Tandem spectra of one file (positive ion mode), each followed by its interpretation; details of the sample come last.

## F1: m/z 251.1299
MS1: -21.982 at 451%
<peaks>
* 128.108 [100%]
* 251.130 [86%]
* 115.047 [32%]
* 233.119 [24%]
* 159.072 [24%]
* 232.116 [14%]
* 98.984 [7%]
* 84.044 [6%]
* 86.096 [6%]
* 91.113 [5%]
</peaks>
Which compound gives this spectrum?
Losses from the precursor: H2O to 233.119. Fragments with one fitting formula: 86.096 C5H12N+. It comes off at 4.3 min. CE 40.

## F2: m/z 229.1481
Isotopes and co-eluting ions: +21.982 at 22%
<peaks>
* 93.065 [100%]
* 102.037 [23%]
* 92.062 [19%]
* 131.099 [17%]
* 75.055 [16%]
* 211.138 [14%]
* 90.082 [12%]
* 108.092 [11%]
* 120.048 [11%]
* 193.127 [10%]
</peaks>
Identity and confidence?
Losses from the precursor: H2O to 211.138, 2 H2O to 193.127. It comes off at 4.3 min. CE 40.

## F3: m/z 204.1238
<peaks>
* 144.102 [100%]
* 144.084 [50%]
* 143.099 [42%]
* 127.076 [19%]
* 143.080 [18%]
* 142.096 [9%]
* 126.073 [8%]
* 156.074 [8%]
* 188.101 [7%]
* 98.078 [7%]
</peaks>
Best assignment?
Losses from the precursor: C2H4O2 to 144.102. Fragments with one fitting formula: 144.102 C7H14NO2+. It comes off at 4.3 min. CE 40.

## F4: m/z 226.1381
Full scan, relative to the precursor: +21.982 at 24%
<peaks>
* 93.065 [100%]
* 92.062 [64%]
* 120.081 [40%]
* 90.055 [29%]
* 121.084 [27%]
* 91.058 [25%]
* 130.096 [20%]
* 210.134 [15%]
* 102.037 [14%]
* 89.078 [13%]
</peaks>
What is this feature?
Fragments with one fitting formula: 120.081 C8H10N+, 90.055 C3H8NO2+. Commonly read as 120.081 (phenylalanine immonium), though other structures fit. It comes off at 4.3 min. CE 40.

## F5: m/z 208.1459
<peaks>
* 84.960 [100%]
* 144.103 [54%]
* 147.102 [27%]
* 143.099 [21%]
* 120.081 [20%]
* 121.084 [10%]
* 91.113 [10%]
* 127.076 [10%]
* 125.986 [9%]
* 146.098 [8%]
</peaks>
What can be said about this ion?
Fragments with one fitting formula: 120.081 C8H10N+. Commonly read as 120.081 (phenylalanine immonium), though other structures fit. It comes off at 4.3 min. CE 40.

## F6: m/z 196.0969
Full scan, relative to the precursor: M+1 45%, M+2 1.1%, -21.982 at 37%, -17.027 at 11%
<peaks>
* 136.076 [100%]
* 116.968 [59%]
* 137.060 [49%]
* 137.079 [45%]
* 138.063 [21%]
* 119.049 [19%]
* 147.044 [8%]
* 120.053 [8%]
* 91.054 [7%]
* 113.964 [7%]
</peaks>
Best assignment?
Losses from the precursor: C2H4O2 to 136.076. Fragments with one fitting formula: 137.060 C8H9O2+, 136.076 C8H10NO+, 91.054 C7H7+. Commonly read as 136.076 (tyrosine immonium), though other structures fit. It comes off at 4.3 min. CE 40.

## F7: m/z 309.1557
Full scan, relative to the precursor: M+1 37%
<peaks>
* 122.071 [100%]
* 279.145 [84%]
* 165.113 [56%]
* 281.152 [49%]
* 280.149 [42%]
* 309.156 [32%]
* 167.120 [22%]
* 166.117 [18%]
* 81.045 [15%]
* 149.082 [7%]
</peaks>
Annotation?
Losses from the precursor: CH2O to 279.145. Fragments with one fitting formula: 165.113 C8H13N4+, 149.082 C7H9N4+, 122.071 C6H8N3+, 81.045 C4H5N2+. It comes off at 4.3 min. CE 40.

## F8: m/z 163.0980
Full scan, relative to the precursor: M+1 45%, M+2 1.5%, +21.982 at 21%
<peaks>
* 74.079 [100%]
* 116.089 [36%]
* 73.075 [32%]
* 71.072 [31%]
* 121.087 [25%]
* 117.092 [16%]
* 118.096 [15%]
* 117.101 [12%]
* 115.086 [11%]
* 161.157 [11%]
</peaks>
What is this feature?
Losses from the precursor: C2H2O to 121.087. It comes off at 4.3 min. CE 40.

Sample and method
Organism: Caenorhabditis elegans
Sample: treatment: heat shock; extract: Unfractionated; method: positive mode
Dataset: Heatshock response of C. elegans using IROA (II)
